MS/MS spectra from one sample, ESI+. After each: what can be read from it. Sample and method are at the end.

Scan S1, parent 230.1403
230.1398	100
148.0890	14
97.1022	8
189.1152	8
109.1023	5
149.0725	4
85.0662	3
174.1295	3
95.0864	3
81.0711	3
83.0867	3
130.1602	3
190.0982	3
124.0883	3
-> Best ion formula, uncertain: C12H16N5+. This spectrum alone may not be enough to confirm it. tR 5.0 min.

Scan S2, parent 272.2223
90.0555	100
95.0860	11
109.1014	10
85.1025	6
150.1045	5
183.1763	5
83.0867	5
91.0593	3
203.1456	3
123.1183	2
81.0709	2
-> [M+H]+ of C15H29NO3; a weak lead is N-Dodecanoyl-N-methylglycine, CCCCCCCCCCCC(=O)N(C)CC(=O)O or something close to it. Class: Carboxylic acids and derivatives. A better scan would help confirm this. tR 5.1 min.
Structure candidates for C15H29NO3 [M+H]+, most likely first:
- N-Dodecanoyl-N-methylglycine, CCCCCCCCCCCC(=O)N(C)CC(=O)O (0.62)
- 2-(dodecanoylamino)propanoic acid, CCCCCCCCCCCC(=O)NC(C)C(=O)O (0.05)
- none of these (0.33)
Fragment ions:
- 83.0867 C6H11+ (loss of C9H19NO3)
- 90.0555 C3H8NO2+ (loss of C12H22O)
- 95.0860 C7H11+ (loss of C8H19NO3)
- 109.1014 C8H13+ (loss of C7H17NO3)

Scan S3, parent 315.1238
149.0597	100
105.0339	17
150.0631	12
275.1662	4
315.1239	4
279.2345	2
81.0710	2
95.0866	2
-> Likely Diethylene glycol dibenzoate, O=C(OCCOCCOC(=O)c1ccccc1)c1ccccc1 or a close isomer (C18H18O5, [M+H]+). tR 5.0 min.
Structure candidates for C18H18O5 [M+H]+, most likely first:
- Diethylene glycol dibenzoate, O=C(OCCOCCOC(=O)c1ccccc1)c1ccccc1 (0.42)
- none of these (0.58)
Fragment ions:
- 105.0339 C7H5O+
- 149.0597 C9H9O2+ (loss of C9H10O3)
- 315.1239 C18H19O5+ (precursor)

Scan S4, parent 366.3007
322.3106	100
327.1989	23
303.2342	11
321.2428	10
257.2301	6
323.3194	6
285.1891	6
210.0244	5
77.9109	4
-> A weak lead: FA 18:3 amide of diethanolamine, C22H39NO3, [M+H]+. A better scan would help confirm this. tR 5.1 min.
Fragment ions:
- 303.2342 C20H31O2+ (loss of C2H9NO)
- 321.2428 C20H33O3+ (loss of C2H7N)
- 322.3106 C21H40NO+ (loss of CO2)

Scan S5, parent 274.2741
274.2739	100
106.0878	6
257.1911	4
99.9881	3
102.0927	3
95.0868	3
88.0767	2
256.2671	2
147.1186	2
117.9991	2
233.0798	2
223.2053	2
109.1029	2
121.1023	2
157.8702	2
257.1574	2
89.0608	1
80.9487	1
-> The ion is C16H36NO2+. tR 5.1 min.

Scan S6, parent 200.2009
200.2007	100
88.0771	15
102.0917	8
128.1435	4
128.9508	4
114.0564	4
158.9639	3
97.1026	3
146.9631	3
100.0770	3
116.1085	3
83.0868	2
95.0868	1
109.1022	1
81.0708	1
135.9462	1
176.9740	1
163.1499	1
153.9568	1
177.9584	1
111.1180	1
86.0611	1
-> The ion is C12H26NO+. A better scan would help confirm this. tR 5.1 min.

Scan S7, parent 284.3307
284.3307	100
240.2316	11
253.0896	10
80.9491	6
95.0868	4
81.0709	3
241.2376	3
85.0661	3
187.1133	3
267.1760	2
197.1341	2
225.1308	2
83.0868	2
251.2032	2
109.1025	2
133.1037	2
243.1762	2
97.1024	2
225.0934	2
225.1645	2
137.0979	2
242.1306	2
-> Best ion formula, uncertain: C19H42N+. A better scan would help confirm this. tR 5.1 min.

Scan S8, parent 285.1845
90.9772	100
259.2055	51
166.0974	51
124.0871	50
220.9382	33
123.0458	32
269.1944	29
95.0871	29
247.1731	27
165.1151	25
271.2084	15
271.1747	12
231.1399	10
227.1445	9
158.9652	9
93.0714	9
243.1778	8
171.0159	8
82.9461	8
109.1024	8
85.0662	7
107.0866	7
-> Best ion formula, uncertain: C19H25O2+. This spectrum alone may not be enough to confirm it. Some main peaks are unassigned, so the spectrum may be mixed. tR 5.0 min.

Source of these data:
Listed for the study as a whole: Homo sapiens, environmental samples
MS platform: Orbitrap (Q-Exactive)
Preparation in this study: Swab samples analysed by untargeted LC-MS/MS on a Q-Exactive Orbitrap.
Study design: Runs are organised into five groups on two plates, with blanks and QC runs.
Sample: material: swab
